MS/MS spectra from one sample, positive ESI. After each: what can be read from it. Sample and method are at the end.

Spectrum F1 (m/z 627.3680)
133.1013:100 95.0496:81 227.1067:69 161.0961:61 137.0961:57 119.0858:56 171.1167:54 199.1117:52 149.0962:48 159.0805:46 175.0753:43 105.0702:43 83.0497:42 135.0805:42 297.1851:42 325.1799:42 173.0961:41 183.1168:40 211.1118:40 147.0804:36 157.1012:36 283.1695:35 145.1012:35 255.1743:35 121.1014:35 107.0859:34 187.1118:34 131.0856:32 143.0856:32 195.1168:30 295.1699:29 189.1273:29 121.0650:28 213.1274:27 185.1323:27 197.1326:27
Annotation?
Tentative formulas, best first: C40H51O6+ 0.64. The first would be C40H50O6 as [M+H]+. If C40H51O6+: fragment formulas: 325.1799 C21H25O3+, 297.1851 C20H25O2+, 295.1699 C20H23O2+, 283.1695 C19H23O2+, 255.1743 C18H23O+, 227.1067 C15H15O2+, 213.1274 C15H17O+, 211.1118 C15H15O+, 199.1117 C14H15O+, 197.1326 C15H17+, 195.1168 C15H15+, 189.1273 C13H17O+, 187.1118 C13H15O+, 185.1323 C14H17+, 183.1168 C14H15+, 175.0753 C11H11O2+, 173.0961 C12H13O+, 171.1167 C13H15+, 161.0961 C11H13O+, 159.0805 C11H11O+, 157.1012 C12H13+, 147.0804 C10H11O+, 143.0856 C11H11+, 137.0961 C9H13O+, 131.0856 C10H11+, 121.0650 C8H9O+, 119.0858 C9H11+, 107.0859 C8H11+, 105.0702 C8H9+, 95.0496 C6H7O+, 83.0497 C5H7O+. Eluted at 633 s.

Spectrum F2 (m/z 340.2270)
207.1169:100[C16H15+ loss of C6H15NO2] 210.1277:98[C15H16N+ loss of C7H14O2] 308.2014:69[C21H26NO+ loss of CH4O] 224.1438:64[C16H18N+ loss of C6H12O2] 83.0498:56[C5H7O+] 239.1431:54[C17H19O+ loss of C5H11NO] 340.2279:47[C22H30NO2+ precursor] 291.1742:41[C21H23O+ loss of CH7NO] 235.1119:32 209.1200:27 183.1171:24[C14H15+ loss of C8H15NO2] 323.2005:20[C22H27O2+ loss of NH3] 263.1793:19[C20H23+ loss of C2H7NO2] 224.1194:18[C16H16O+•] 169.1013:18[C13H13+ loss of C9H17NO2] 86.0606:17[C4H8NO+] 249.1640:17[C19H21+ loss of C3H9NO2] 225.1275:17[C16H17O+ loss of C6H13NO] 252.1390:17[C17H18NO+ loss of C5H12O] 221.1325:15[C17H17+ loss of C5H13NO2] 193.1013:14[C15H13+ loss of C7H17NO2] 75.0447:11[C3H7O2+] 192.0932:11[C15H12+•] 273.1639:11[C21H21+ loss of CH9NO2] 242.1260:9 258.1403:9 209.1352:9 249.1275:9 223.1130:9 195.1174:8[C15H15+ loss of C7H15NO2] 208.1241:8 181.1013:8[C14H13+ loss of C8H17NO2] 171.1171:8[C13H15+ loss of C9H15NO2] 233.1322:8 253.1583:7[C18H21O+ loss of C4H9NO] 114.0553:7[C5H8NO2+]
Best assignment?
Ion C22H30NO2+, likely [M+H]+ of C22H29NO2; structure open. Eluted at 636 s.

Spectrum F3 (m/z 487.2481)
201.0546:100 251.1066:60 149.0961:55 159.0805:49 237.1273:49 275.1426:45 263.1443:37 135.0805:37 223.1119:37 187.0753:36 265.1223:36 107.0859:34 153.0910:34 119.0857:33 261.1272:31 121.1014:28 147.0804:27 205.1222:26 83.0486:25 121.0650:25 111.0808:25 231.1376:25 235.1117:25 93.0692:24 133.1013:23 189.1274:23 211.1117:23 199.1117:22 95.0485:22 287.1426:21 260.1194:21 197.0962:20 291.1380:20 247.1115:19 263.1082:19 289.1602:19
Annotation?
Tentative formulas, best first: C31H35O5+ 0.78. If C31H35O5+: fragment formulas: 291.1380 C20H19O2+, 287.1426 C21H19O+, 275.1426 C20H19O+, 265.1223 C18H17O2+, 261.1272 C19H17O+, 251.1066 C17H15O2+, 247.1115 C18H15O+, 237.1273 C17H17O+, 235.1117 C17H15O+, 231.1376 C15H19O2+, 223.1119 C16H15O+, 211.1117 C15H15O+, 205.1222 C13H17O2+, 201.0546 C12H9O3+, 199.1117 C14H15O+, 197.0962 C14H13O+, 189.1274 C13H17O+, 187.0753 C12H11O2+, 159.0805 C11H11O+, 153.0910 C9H13O2+, 147.0804 C10H11O+, 121.0650 C8H9O+, 119.0857 C9H11+, 111.0808 C7H11O+, 107.0859 C8H11+, 95.0485 C6H7O+, 93.0692 C7H9+, 83.0486 C5H7O+. Eluted at 639 s.

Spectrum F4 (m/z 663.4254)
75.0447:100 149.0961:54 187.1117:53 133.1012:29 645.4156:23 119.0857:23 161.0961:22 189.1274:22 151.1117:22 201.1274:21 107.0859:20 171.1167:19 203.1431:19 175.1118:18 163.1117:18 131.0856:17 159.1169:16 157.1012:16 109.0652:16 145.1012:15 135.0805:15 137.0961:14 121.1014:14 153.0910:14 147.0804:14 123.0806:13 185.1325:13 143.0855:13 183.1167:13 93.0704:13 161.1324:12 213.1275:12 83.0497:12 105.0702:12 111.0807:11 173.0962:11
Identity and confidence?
Neutral losses: H2O to 645.4156. Low-mass fragments fit 171.1167 C13H15+, 163.1117 C11H15O+, 161.1324 C12H17+, 159.1169 C12H15+, 157.1012 C12H13+, 153.0910 C9H13O2+, 151.1117 C10H15O+, 143.0855 C11H11+, 137.0961 C9H13O+, 131.0856 C10H11+, 119.0857 C9H11+, 111.0807 C7H11O+, 109.0652 C7H9O+, 107.0859 C8H11+, 105.0702 C8H9+, 93.0704 C7H9+. Eluted at 641 s.

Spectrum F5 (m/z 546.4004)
89.0602:100 133.0860:75 121.0650:41[C8H9O+] 291.2317:39[C19H31O2+] 247.2055:29[C17H27O+] 165.0910:28[C10H13O2+] 85.1017:24[C6H13+] 177.1122:21 529.3735:20[C29H53O8+ loss of NH3] 403.2326:20[C20H35O8+ loss of C9H21N] 209.1170:14[C12H17O3+] 147.0804:13[C10H11O+] 87.0446:11[C4H7O2+] 335.2579:9 149.0961:7 163.1116:6[C11H15O+] 93.0703:5[C7H9+] 135.0804:5 315.1800:4 131.0704:4 191.1068:4 221.1376:3 359.2061:3 91.0546:3 211.1322:3 546.3989:3[C29H56NO8+ precursor] 119.0858:2 273.2209:2 167.1067:2 107.0858:2 123.0806:2 119.0494:2
Best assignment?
Tentatively CCCCCCCCCc1ccc(OCCOCCOCCOCCOCCOCCOCCO)cc1 or a related isomer (C29H52O8, [M+NH4]+). Class: Benzene and substituted derivatives. Eluted at 641 s.
Chance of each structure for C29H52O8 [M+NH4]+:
CCCCCCCCCc1ccc(OCCOCCOCCOCCOCCOCCOCCO)cc1, p=0.22
CCCCCCC(C)(C)c1ccc(OCCOCCOCCOCCOCCOCCOCCO)cc1, p=0.18
other, p=0.60

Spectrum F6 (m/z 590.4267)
89.0602:100 133.0860:75 291.2318:41[C19H31O2+] 121.0650:30[C8H9O+] 247.2056:24[C17H27O+] 177.1123:22 165.0910:21[C10H13O2+] 85.1018:20[C6H13+] 87.0446:15[C4H7O2+] 147.0804:15[C10H11O+] 573.3997:14[C31H57O9+ loss of NH3] 149.0962:14 75.0447:9[C3H7O2+] 135.0805:9 163.1117:9[C11H15O+] 447.2588:8[C22H39O9+ loss of C9H21N] 209.1166:7[C12H17O3+] 335.2581:6 131.0705:6[C6H11O3+] 93.0704:6[C7H9+] 191.1066:5[C12H15O2+] 107.0858:4[C8H11+] 95.0496:4[C6H7O+] 119.0859:4[C9H11+] 221.1374:4 167.1069:4[C10H15O2+] 123.0806:4 91.0547:4 121.1014:4 105.0702:4 273.2208:3 145.1011:3 590.4236:3[C31H60NO9+ precursor] 193.1226:3 95.0860:3 109.0653:3
What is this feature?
Tentatively CCCCCCCCCc1ccc(OCCOCCOCCOCCOCCOCCOCCOCCO)cc1 or a related isomer (C31H56O9, [M+NH4]+). Eluted at 642 s.
Chance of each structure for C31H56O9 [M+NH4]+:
CCCCCCCCCc1ccc(OCCOCCOCCOCCOCCOCCOCCOCCO)cc1, p=0.30
CCCCCCC(C)(C)c1ccc(OCCOCCOCCOCCOCCOCCOCCOCCO)cc1, p=0.20
other, p=0.50

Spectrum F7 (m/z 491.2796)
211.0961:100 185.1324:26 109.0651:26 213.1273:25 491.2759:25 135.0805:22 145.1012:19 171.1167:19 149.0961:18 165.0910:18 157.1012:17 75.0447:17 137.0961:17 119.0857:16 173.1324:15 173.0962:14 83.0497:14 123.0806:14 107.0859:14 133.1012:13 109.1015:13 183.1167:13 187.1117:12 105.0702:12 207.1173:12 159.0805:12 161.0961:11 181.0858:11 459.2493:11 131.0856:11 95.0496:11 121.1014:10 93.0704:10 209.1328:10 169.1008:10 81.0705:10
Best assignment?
Tentative formulas, best first: C31H39O5+ 0.76. If C31H39O5+: fragment formulas: 213.1273 C15H17O+, 211.0961 C11H15O4+, 209.1328 C16H17+, 207.1173 C16H15+, 187.1117 C13H15O+, 185.1324 C14H17+, 183.1167 C14H15+, 181.0858 C10H13O3+, 173.1324 C13H17+, 173.0962 C12H13O+, 171.1167 C13H15+, 169.1008 C13H13+, 165.0910 C10H13O2+, 161.0961 C11H13O+, 159.0805 C11H11O+, 157.1012 C12H13+, 137.0961 C9H13O+, 131.0856 C10H11+, 119.0857 C9H11+, 109.1015 C8H13+, 109.0651 C7H9O+, 107.0859 C8H11+, 105.0702 C8H9+, 95.0496 C6H7O+, 93.0704 C7H9+, 83.0497 C5H7O+, 81.0705 C6H9+, 75.0447 C3H7O2+. Eluted at 642 s.

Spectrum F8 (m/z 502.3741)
89.0602:100 133.0860:69 121.0650:59[C8H9O+] 359.2063:50[C18H31O7+ loss of C9H21N] 165.0910:43[C10H13O2+] 291.2317:40 485.3471:28[C27H49O7+ loss of NH3] 247.2056:26[C17H27O+] 85.1017:23[C6H13+] 177.1123:19 209.1171:16[C12H17O3+] 147.0804:13[C10H11O+] 87.0446:8[C4H7O2+] 93.0704:8[C7H9+] 149.0961:7 271.1537:6[C14H23O5+] 335.2581:5 163.1117:5[C11H15O+] 135.0804:4 315.1799:4[C16H27O6+ loss of C11H25NO] 91.0546:3 191.1066:3 119.0493:3 167.1064:3 253.1431:2 119.0858:2
What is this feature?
Tentatively CCCCCCCCCc1ccc(OCCOCCOCCOCCOCCOCCO)cc1 or a related isomer (C27H48O7, [M+NH4]+). Class: Benzene and substituted derivatives. Eluted at 642 s.
Chance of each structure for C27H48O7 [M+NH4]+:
CCCCCCC(C)(C)c1ccc(OCCOCCOCCOCCOCCOCCO)cc1, p=0.21
CCCCCCCCCc1ccc(OCCOCCOCCOCCOCCOCCO)cc1, p=0.14
other, p=0.65

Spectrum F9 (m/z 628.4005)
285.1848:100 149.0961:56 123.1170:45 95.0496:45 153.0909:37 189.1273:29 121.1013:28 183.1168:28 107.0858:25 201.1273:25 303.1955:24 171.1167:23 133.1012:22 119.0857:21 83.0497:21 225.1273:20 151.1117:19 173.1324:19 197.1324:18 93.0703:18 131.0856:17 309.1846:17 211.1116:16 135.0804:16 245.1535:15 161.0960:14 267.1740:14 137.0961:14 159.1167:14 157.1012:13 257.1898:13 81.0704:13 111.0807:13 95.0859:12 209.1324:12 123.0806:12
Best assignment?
Low-mass fragments fit 173.1324 C13H17+, 171.1167 C13H15+, 159.1167 C12H15+, 157.1012 C12H13+, 153.0909 C9H13O2+, 151.1117 C10H15O+, 137.0961 C9H13O+, 131.0856 C10H11+, 123.1170 C9H15+, 119.0857 C9H11+, 111.0807 C7H11O+, 107.0858 C8H11+, 95.0859 C7H11+, 95.0496 C6H7O+, 93.0703 C7H9+. Tentative formulas, best first: C40H54NO5+ 0.32. Eluted at 643 s.

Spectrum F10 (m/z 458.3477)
315.1802:100[C16H27O6+ loss of C9H21N] 89.0603:90 121.0651:80[C8H9O+] 133.0861:71 165.0911:57[C10H13O2+] 441.3214:27[C25H45O6+ loss of NH3] 85.1018:25[C6H13+] 209.1172:23[C12H17O3+] 291.2318:23 247.2057:19[C17H27O+] 147.0805:12[C10H11O+] 177.1124:11 93.0704:10[C7H9+] 227.1276:6[C12H19O4+] 149.0963:5 271.1539:5[C14H23O5+ loss of C11H25NO] 163.1118:4[C11H15O+] 135.0805:4 87.0447:4 91.0547:3 335.2578:3 119.0494:3 95.0496:2
Annotation?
Tentatively CCCCCCCCCc1ccc(OCCOCCOCCOCCOCCO)cc1 or a related isomer (C25H44O6, [M+NH4]+). Class: Benzene and substituted derivatives. Eluted at 644 s.
Chance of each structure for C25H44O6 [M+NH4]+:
CCCCCCC(C)(C)c1ccc(OCCOCCOCCOCCOCCO)cc1, p=0.28
CCCCCCCCCc1ccc(OCCOCCOCCOCCOCCO)cc1, p=0.14
other, p=0.58

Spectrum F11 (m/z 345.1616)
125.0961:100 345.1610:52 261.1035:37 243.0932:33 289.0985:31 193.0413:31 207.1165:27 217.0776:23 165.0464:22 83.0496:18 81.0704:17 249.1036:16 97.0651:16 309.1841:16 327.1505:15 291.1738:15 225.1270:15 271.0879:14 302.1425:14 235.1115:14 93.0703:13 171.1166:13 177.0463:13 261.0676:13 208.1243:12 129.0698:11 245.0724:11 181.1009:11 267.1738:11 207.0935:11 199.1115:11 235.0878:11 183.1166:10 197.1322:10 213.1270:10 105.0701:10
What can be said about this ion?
Reads as calcium adduct ion (CaC18H27NO3+). Eluted at 644 s.

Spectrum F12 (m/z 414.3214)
271.1539:100[C14H23O5+ loss of C9H21N] 121.0650:66[C8H9O+] 89.0602:46 165.0910:45[C10H13O2+] 133.0860:26 85.1018:19[C6H13+] 209.1171:13[C12H17O3+] 397.2947:10[C23H41O5+ loss of NH3] 93.0704:8[C7H9+] 177.1123:7 195.1015:7[C11H15O3+] 147.0805:6[C10H11O+] 291.2317:6 247.2057:5 196.1050:5 135.0805:5 183.1015:4[C10H15O3+] 149.0961:4 107.0859:4 119.0859:3 95.0496:3 227.1272:3 113.0601:3 163.1117:2 91.0547:2 163.0753:2 85.0653:2
Annotation?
Ion C23H44NO5+, likely [M+NH4]+ of C23H40O5; structure open. Eluted at 644 s.
Chance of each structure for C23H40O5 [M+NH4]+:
CCCCCCC(C)(C)c1ccc(OCCOCCOCCOCCO)cc1, p=0.30
other, p=0.70

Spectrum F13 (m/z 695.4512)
175.1116:100[C12H15O+] 75.0446:96[C3H7O2+] 259.1695:96[C17H23O2+] 133.1012:89 119.0857:80[C9H11+] 149.0960:73 107.0858:71[C8H11+] 171.1166:66[C13H15+] 157.1011:66[C12H13+] 151.1116:63[C10H15O+] 145.1011:63 153.0909:57[C9H13O2+] 203.1065:57[C13H15O2+] 185.1323:56[C14H17+] 159.1167:56[C12H15+] 189.1272:54[C13H17O+] 143.0855:54[C11H11+] 209.1323:53[C16H17+] 111.0807:52[C7H11O+] 161.0960:51[C11H13O+] 137.0961:48[C9H13O+] 83.0497:47[C5H7O+] 173.1324:47[C13H17+] 197.1324:47[C15H17+] 121.1013:45 201.1272:42[C14H17O+] 147.1167:42[C11H15+] 195.1167:41[C15H15+] 135.0804:41 109.0651:41[C7H9O+] 347.2368:40[C25H31O+] 183.1167:40[C14H15+] 187.1116:40[C13H15O+] 105.0702:39[C8H9+] 499.3205:39 125.0962:39[C8H13O+]
Identity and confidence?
Best ion formula, uncertain: C42H63O8+. Eluted at 646 s.

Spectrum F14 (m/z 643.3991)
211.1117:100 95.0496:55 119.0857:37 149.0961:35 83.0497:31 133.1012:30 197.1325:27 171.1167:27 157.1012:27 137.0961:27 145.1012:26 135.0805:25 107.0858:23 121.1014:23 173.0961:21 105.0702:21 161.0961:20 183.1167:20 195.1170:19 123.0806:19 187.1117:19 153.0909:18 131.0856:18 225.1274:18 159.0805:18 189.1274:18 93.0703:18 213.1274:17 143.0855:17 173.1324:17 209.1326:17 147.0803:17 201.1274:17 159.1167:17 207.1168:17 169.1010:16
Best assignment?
Tentative formulas, best first: C41H55O6+ 0.70. The first would be C41H54O6 as [M+H]+. If C41H55O6+: assigned ions: 225.1274 C16H17O+, 213.1274 C15H17O+, 211.1117 C15H15O+, 209.1326 C16H17+, 207.1168 C16H15+, 201.1274 C14H17O+, 197.1325 C15H17+, 195.1170 C15H15+, 189.1274 C13H17O+, 187.1117 C13H15O+, 183.1167 C14H15+, 173.1324 C13H17+, 173.0961 C12H13O+, 171.1167 C13H15+, 169.1010 C13H13+, 161.0961 C11H13O+, 159.1167 C12H15+, 159.0805 C11H11O+, 157.1012 C12H13+, 153.0909 C9H13O2+, 147.0803 C10H11O+, 143.0855 C11H11+, 137.0961 C9H13O+, 131.0856 C10H11+, 119.0857 C9H11+, 107.0858 C8H11+, 105.0702 C8H9+, 95.0496 C6H7O+, 93.0703 C7H9+, 83.0497 C5H7O+. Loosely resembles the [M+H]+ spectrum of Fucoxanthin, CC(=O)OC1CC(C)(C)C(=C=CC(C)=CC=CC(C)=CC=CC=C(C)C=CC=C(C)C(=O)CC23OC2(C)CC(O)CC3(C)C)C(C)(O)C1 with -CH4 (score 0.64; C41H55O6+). Eluted at 646 s.

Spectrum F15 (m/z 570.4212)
103.0393:100[C4H7O3+] 89.0601:46[C4H9O2+] 133.0859:19 85.1017:17[C6H13+] 103.0756:15[C5H11O2+] 87.0445:15[C4H7O2+] 147.0651:11[C6H11O4+] 257.2471:8[C16H33O2+] 177.1120:7[C8H17O4+] 147.1014:7[C7H15O3+] 131.0703:6[C6H11O3+] 117.0911:6[C6H13O2+] 235.1173:5[C10H19O6+] 301.2733:4[C18H37O3+] 191.0912:4[C8H15O5+] 97.1016:4 111.1170:3 553.3940:3 207.1225:3 385.2065:3 163.0964:3 99.1172:3 175.0964:3 121.0861:3 570.4210:3[C28H60NO10+ precursor] 213.2209:2
Annotation?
Tentatively CCCCCCCCCCCCOCCOCCOCCOCCOCCOCCOCCOCC(=O)O or a related isomer (C28H56O10, [M+NH4]+). Class: Carboxylic acids and derivatives. Eluted at 648 s.
Chance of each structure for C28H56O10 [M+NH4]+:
CCCCCCCCCCCCOCCOCCOCCOCCOCCOCCOCCOCC(=O)O, p=0.54
other, p=0.46

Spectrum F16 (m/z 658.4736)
103.0394:100[C4H7O3+] 89.0602:48[C4H9O2+] 133.0860:22 85.1017:17[C6H13+] 87.0446:15[C4H7O2+] 147.0653:10[C6H11O4+] 103.0757:10[C5H11O2+] 117.0913:9[C6H13O2+] 177.1123:8[C8H17O4+] 257.2474:8[C16H33O2+] 131.0704:5[C6H11O3+] 211.1118:5[C15H15O+] 301.2734:5[C18H37O3+] 149.0962:5 235.1170:5[C10H19O6+] 75.0447:4[C3H7O2+] 97.1016:4[C7H13+] 658.4702:4[C32H68NO12+ precursor] 207.1214:4 191.0914:4[C8H15O5+] 95.0497:4[C6H7O+] 147.1016:3 135.0806:3 137.0961:3 133.1009:3 83.0497:3 121.1012:3 163.0966:3 175.0965:3 119.0857:3 107.0859:3 111.1171:3 175.0754:3 187.1120:2 171.1166:2 213.2211:2
What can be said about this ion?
Tentatively CCCCCCCCCCCCOCCOCCOCCOCCOCCOCCOCCOCCOCCOCC(=O)O or a related isomer (C32H64O12, [M+NH4]+). Class: Carboxylic acids and derivatives. Eluted at 648 s.
Chance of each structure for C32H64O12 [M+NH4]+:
CCCCCCCCCCCCOCCOCCOCCOCCOCCOCCOCCOCCOCCOCC(=O)O, p=0.59
other, p=0.41

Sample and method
Source given for the study: Bacillariophyta
MS platform: Q Exactive
Preparation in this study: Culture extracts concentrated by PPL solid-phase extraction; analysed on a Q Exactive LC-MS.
Extract: PPL solid-phase extraction
Study: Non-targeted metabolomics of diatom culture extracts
